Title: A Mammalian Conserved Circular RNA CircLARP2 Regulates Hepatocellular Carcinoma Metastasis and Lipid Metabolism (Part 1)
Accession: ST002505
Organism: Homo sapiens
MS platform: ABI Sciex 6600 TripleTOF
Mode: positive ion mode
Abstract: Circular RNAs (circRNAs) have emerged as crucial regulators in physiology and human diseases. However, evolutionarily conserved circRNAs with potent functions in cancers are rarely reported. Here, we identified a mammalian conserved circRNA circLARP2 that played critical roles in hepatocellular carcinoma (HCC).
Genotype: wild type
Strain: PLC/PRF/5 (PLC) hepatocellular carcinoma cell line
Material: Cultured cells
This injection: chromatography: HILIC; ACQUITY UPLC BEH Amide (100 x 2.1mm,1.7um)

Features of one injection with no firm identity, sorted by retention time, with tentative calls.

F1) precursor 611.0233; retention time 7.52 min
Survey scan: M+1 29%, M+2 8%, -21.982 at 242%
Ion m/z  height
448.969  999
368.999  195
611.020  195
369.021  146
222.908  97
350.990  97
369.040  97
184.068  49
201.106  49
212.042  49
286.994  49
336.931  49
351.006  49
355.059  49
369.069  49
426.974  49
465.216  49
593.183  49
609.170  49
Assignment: Likely inorganic or metal-containing ion.

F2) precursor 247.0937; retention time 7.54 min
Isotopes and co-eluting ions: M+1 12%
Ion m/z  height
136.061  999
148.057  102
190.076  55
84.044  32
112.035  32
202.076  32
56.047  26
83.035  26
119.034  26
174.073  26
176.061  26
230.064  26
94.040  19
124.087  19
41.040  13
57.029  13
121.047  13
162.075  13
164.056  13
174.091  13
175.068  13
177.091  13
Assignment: Composition C10H11N6O2+; not identified further. This scan alone may not settle the call.
Peak assignments: m/z 136.061 C5H6N5+
Candidates for C10H10N6O2 [M+H]+, with the chance of each: 0.08 Nc1ncnc2c1ncn2C1CCC(=O)NC1=O (in silico); 0.04 O=C1CCC(C(=O)Nc2ncnc3nc[nH]c23)N1 (in silico); 0.88 not listed

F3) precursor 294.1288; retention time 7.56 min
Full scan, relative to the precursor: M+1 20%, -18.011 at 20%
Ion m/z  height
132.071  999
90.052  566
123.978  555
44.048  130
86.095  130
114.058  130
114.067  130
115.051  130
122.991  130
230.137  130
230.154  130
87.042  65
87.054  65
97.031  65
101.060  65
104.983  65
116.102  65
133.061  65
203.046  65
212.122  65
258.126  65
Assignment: Neutral losses: C6H12O6 to 114.067. By mass alone: 87.054 C3H7N2O+, 44.048 C2H6N+. No confident formula. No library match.

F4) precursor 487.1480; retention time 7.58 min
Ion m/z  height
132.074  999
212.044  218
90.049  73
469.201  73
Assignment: Tentative composition C18H28N2NaO12+. This ion alone may not settle the call.

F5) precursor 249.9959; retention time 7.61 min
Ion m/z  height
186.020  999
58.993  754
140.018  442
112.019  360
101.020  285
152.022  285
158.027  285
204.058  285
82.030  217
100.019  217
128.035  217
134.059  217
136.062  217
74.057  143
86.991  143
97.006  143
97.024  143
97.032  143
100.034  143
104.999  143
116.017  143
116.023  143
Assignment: By mass alone: 82.030 C4H4NO+. No confident formula. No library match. The spectrum may be mixed.

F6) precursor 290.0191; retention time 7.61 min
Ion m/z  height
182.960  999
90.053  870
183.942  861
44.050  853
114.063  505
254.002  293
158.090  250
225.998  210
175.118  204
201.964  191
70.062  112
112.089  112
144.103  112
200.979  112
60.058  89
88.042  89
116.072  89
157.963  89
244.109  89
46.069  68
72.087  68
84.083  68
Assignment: By mass alone: 44.050 C2H6N+. No confident formula. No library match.

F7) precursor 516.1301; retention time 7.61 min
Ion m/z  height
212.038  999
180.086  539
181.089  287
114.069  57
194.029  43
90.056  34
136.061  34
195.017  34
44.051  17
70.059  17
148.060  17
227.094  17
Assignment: Candidate ion formulas, none certain: C25H26NO9S+ 0.20. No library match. The spectrum may be mixed.

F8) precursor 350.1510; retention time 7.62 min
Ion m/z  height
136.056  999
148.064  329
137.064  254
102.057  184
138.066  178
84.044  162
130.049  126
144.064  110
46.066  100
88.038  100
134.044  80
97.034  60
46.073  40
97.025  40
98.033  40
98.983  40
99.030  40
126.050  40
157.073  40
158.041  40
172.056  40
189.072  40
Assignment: By mass alone: 88.038 C3H6NO2+, 84.044 C4H6NO+, 46.066 C2H8N+. Possible markers: 84.044 (glutamate or glutamine fragment). No confident formula. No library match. The spectrum may be mixed.

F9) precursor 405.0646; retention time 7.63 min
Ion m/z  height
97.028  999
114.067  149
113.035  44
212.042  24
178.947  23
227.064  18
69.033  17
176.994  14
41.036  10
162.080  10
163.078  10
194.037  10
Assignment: No confident formula. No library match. The spectrum may be mixed.

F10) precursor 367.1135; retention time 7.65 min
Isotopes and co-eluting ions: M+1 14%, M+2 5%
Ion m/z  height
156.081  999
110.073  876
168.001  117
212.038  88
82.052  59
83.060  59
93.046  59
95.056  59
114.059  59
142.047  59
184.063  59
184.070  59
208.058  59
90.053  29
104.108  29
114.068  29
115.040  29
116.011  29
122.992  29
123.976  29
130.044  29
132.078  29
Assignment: By mass alone: 156.081 C11H10N+, 83.060 C4H7N2+. No confident formula. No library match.

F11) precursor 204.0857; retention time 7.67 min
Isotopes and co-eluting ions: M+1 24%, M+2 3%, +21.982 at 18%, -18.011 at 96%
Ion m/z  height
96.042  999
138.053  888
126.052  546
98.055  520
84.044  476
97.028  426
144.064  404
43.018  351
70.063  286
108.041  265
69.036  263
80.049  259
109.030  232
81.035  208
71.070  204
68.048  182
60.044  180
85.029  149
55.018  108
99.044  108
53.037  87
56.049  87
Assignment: Composition C8H14NO5+; not identified further. This ion alone may not settle the call.
Peak assignments: m/z 43.018 C2H3O+; m/z 53.037 C4H5+; m/z 55.018 C3H3O+; m/z 56.049 C3H6N+; m/z 60.044 C2H6NO+; m/z 80.049 C5H6N+; m/z 84.044 C4H6NO+; m/z 85.029 C4H5O2+; m/z 97.028 C5H5O2+; m/z 99.044 C5H7O2+; m/z 144.064 C6H10NO3+ (C2H4O2 lost)

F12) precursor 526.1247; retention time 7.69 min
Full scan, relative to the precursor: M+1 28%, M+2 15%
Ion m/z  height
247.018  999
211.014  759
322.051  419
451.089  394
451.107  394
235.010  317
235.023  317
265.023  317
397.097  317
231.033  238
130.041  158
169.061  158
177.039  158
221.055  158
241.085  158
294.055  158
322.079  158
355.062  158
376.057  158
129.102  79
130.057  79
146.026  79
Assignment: Candidate ion formulas, none certain: C28H20N3O8+ 0.11. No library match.

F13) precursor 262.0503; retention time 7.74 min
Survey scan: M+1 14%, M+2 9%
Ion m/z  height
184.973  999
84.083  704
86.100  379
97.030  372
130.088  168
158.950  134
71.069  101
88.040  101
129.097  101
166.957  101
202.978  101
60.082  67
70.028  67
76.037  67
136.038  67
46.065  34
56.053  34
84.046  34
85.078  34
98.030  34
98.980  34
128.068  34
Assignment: Neutral losses: C3H9N to 202.978. By mass alone: 130.088 C6H12NO2+, 97.030 C5H5O2+, 88.040 C3H6NO2+, 70.028 C3H4NO+, 60.082 C3H10N+. No confident formula. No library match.

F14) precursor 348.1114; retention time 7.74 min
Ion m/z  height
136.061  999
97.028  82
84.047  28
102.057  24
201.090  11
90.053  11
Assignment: Candidate ion formulas, none certain: C14H22NO7S+ 0.13. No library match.

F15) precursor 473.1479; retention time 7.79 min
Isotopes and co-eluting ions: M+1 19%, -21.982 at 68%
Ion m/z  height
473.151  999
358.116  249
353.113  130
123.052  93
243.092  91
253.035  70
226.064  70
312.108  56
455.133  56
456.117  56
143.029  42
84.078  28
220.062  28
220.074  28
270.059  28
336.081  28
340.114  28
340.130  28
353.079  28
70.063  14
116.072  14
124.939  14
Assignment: By mass alone: 116.072 C5H10NO2+. Candidate ion formulas, none certain: C28H22N2NaO4+ 0.25. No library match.

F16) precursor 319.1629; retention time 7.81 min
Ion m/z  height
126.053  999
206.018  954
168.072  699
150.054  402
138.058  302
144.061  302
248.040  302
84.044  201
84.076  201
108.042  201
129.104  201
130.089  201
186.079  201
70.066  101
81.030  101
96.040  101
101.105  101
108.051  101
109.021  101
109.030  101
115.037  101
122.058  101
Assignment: By mass alone: 84.044 C4H6NO+, 70.066 C4H8N+. Possible markers: 84.044 (glutamate or glutamine fragment). No confident formula. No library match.

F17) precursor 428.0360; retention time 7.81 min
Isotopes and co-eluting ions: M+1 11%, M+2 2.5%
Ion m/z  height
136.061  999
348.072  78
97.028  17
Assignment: [M+H]+ of C10H15N5O10P2; probably Adenosine 5'-diphosphate, Nc1ncnc2c1ncn2C1OC(COP(=O)(O)OP(=O)(O)O)C(O)C1O or a near isomer. Class: Purine nucleotides.
Peak assignments: m/z 348.072 C10H15N5O7P+ (HPO3 lost)
Candidates for C10H15N5O10P2 [M+H]+, with the chance of each: 0.45 Adenosine 5'-diphosphate, Nc1ncnc2c1ncn2C1OC(COP(=O)(O)OP(=O)(O)O)C(O)C1O; 0.05 Adenosine 3',5'-diphosphate, Nc1ncnc2c1ncn2C1OC(COP(=O)(O)O)C(OP(=O)(O)O)C1O; 0.50 not listed

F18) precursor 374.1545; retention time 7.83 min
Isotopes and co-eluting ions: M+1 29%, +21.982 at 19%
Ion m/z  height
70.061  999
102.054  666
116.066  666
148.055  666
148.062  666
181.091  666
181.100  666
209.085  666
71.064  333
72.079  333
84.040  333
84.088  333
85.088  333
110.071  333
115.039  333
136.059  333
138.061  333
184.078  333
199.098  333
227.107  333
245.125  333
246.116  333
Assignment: Composition C15H24N3O8+; not identified further. This scan alone may not settle the call.

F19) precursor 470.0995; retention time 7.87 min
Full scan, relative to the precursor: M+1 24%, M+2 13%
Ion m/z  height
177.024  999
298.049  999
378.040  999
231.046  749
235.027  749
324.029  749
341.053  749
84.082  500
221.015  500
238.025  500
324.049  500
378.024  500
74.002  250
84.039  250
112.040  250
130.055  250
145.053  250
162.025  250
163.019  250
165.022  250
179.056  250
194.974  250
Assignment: By mass alone: 112.040 C5H6NO2+, 84.082 C5H10N+. Possible markers: 84.082 (lysine or pipecolate immonium). No confident formula. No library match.

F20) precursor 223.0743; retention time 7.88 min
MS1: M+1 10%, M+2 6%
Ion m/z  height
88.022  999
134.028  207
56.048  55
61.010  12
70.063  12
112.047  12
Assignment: [M+H]+ of C7H14N2O4S, probably Cystathionine, NC(CCSCC(N)C(=O)O)C(=O)O. Class: Carboxylic acids and derivatives.
Peak assignments: m/z 88.022 C3H6NS+; m/z 134.028 C4H8NO2S+ (C3H7NO2 lost)
Candidates for C7H14N2O4S [M+H]+, with the chance of each: 0.90 Cystathionine, NC(CCSCC(N)C(=O)O)C(=O)O; 0.10 not listed

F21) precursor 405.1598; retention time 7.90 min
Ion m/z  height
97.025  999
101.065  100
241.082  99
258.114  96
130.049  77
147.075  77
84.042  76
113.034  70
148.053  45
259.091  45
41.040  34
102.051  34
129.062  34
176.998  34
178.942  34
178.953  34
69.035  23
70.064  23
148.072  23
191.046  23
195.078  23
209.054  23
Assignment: By mass alone: 147.075 C5H11N2O3+, 113.034 C4H5N2O2+. No confident formula. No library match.

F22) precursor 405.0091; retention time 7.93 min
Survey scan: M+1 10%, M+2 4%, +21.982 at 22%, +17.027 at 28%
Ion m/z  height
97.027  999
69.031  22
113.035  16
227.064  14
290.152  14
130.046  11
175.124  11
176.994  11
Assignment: Tentative composition C9H15N2O12P2+. This ion alone may not settle the call. Some main peaks are unassigned, so the spectrum may be mixed.
